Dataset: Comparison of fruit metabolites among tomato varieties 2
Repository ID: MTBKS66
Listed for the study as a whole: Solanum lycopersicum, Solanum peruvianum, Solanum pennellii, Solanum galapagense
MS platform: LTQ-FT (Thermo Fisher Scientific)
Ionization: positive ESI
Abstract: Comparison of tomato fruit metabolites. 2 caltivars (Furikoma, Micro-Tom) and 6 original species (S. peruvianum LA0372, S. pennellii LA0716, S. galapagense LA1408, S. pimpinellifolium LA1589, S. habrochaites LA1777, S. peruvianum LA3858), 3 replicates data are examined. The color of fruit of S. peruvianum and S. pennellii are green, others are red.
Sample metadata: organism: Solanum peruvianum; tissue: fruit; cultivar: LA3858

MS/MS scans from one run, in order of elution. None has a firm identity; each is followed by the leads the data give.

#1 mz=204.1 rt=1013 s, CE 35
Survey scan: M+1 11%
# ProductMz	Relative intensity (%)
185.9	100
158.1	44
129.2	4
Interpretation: Tentative composition C8H14NO5+. This scan alone may not settle the call.

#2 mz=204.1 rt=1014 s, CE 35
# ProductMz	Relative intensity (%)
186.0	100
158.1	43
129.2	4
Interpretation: Tentative composition C8H14NO5+. This scan alone may not settle the call.

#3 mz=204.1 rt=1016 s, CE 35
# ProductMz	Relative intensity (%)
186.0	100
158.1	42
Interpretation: Tentative composition C8H14NO5+. This scan alone may not settle the call.

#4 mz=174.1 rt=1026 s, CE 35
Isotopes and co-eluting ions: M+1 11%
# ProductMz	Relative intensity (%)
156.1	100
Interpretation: Tentative composition C9H20NO2+. This scan alone may not settle the call.

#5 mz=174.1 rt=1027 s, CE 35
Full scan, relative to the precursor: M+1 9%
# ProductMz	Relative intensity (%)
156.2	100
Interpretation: Tentative composition C9H20NO2+. This scan alone may not settle the call.

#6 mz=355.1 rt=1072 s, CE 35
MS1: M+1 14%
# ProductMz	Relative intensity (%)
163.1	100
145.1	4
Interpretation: Likely Chlorogenic Acid, O=C(C=Cc1ccc(O)c(O)c1)OC1CC(O)(C(=O)O)CC(O)C1O or a close isomer (C16H18O9, [M+H]+). This scan alone may not settle the call.
Candidates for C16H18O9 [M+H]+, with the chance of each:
- Chlorogenic Acid, O=C(C=Cc1ccc(O)c(O)c1)OC1CC(O)(C(=O)O)CC(O)C1O: 43%
- Cryptochlorogenic acid, O=C(C=Cc1ccc(O)c(O)c1)OC1C(O)CC(O)(C(=O)O)CC1O: 10%
- 1-Caffeoylquinic acid, O=C(C=Cc1ccc(O)c(O)c1)OC1(C(=O)O)CC(O)C(O)C(O)C1: 8%
- O=C(C=Cc1ccc(O)c(O)c1)OC1CC(O)C(C(=O)O)C(O)C1O: 3%
- O=C(C=Cc1ccc(O)c(O)c1)OC(=O)C1(O)CC(O)C(O)C(O)C1: 3%
- other: 33%

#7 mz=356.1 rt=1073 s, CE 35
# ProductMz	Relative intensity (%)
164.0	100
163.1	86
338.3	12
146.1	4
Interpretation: Tentative composition C16H19O9+. What was isolated is the M+1 isotope of that ion.

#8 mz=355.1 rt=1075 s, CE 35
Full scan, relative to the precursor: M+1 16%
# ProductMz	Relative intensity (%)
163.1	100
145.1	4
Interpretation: Ion formula C16H19O9+; adduct and structure open. This scan alone may not settle the call.

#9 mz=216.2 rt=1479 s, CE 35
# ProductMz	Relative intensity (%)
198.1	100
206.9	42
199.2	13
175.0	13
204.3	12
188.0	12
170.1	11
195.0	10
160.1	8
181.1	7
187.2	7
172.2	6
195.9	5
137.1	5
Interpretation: Tentative composition C11H22NO3+. This scan alone may not settle the call.

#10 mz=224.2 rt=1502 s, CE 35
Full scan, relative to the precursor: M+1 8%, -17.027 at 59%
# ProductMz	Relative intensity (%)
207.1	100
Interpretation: Tentative composition C10H26NO4+. Another ion of the same compound would help confirm this.

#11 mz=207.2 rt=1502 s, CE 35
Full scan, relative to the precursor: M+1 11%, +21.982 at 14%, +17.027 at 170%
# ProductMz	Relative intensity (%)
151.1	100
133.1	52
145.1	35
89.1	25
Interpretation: Tentative composition C10H23O4+. This scan alone may not settle the call.

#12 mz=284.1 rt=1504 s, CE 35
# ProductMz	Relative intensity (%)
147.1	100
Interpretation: Tentative composition C17H18NO3+. This scan alone may not settle the call.

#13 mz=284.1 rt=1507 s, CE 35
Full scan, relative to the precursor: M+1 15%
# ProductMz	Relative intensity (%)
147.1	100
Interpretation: Tentative composition C17H18NO3+. This scan alone may not settle the call.

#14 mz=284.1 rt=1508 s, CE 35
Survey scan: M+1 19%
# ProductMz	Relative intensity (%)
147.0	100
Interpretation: Tentative composition C17H18NO3+. This scan alone may not settle the call.

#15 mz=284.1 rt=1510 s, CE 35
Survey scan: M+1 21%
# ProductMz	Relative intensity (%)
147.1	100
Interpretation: Tentative composition C17H18NO3+. This scan alone may not settle the call.
